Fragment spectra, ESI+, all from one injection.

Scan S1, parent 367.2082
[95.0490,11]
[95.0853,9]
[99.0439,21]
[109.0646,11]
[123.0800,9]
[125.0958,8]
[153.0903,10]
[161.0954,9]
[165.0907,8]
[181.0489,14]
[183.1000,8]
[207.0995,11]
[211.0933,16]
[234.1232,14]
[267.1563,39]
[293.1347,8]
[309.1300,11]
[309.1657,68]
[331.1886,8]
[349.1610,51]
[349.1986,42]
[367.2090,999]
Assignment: Likely formula C18H32O6 ([M+Na]+, ion C18H32NaO6+). Confidence 0.91. Elutes at 178 s.
Fragment ions: 95.0490 = C6H7O+ | 95.0853 = C7H11+ | 99.0439 = C5H7O2+ | 109.0646 = C7H9O+ | 123.0800 = C8H11O+ | 125.0958 = C8H13O+ | 153.0903 = C9H13O2+ | 161.0954 = C11H13O+ | 165.0907 = C10H13O2+ | 181.0489 = C9H9O4+ loss of C9H23NaO2 | 207.0995 = C10H16NaO3+ loss of C8H16O3 | 211.0933 = C9H16NaO4+ loss of C9H16O2 | 267.1563 = C13H24NaO4+ loss of C5H8O2 | 293.1347 = C14H22NaO5+ loss of C4H10O | 309.1300 = C14H22NaO6+ loss of C4H10 | 349.1986 = C18H30NaO5+ loss of H2O | 367.2090 = C18H32NaO6+ precursor

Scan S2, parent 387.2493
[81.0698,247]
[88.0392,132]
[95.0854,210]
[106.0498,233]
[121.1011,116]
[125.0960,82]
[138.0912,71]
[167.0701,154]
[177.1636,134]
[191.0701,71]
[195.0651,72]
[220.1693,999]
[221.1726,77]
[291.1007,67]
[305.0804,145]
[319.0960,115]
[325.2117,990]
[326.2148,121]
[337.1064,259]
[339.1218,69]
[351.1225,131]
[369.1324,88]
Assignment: Tentatively O=C(NC1CCC(CC2CCC(NC(=O)OCCO)CC2)CC1)OCCO (C19H34N2O6, [M+H]+). Confidence 0.68. Elutes at 248 s.
Structure candidates for C19H34N2O6 [M+H]+, most likely first: O=C(NC1CCC(CC2CCC(NC(=O)OCCO)CC2)CC1)OCCO 0.68 | not listed 0.32
Fragment ions: 81.0698 = C6H9+ | 88.0392 = C3H6NO2+ | 95.0854 = C7H11+ | 106.0498 = C3H8NO3+ | 121.1011 = C9H13+ | 125.0960 = C8H13O+ | 138.0912 = C8H12NO+ | 167.0701 = C9H11O3+ | 177.1636 = C13H21+ | 191.0701 = C11H11O3+ loss of C8H24N2O3 | 195.0651 = C10H11O4+ loss of C9H24N2O2 | 220.1693 = C14H22NO+ loss of C5H13NO5 | 325.2117 = C17H29N2O4+ loss of C2H6O2

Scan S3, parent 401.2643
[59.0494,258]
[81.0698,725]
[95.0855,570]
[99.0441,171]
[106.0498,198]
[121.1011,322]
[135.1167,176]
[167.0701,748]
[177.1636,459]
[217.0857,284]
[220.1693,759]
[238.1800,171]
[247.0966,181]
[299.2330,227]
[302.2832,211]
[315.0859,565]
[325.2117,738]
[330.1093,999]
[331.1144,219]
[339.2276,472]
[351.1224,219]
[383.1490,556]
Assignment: By mass alone: 135.1167 C10H15+, 121.1011 C9H13+, 106.0498 C3H8NO3+, 99.0441 C5H7O2+, 95.0855 C7H11+, 81.0698 C6H9+, 59.0494 C3H7O+. Elutes at 264 s.

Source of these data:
Source given for the study: built environment
Instrument: Q Exactive
Preparation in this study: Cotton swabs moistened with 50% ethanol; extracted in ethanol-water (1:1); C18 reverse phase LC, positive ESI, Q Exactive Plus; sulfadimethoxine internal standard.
Sample: method: C18 positive ESI Q Exactive Plus; extract: 50% ethanol; surface location: floor_addIfOfficeOrLab; setting: office building; material: linoleum surface swab
Data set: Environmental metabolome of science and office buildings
Tags: built environment
Repository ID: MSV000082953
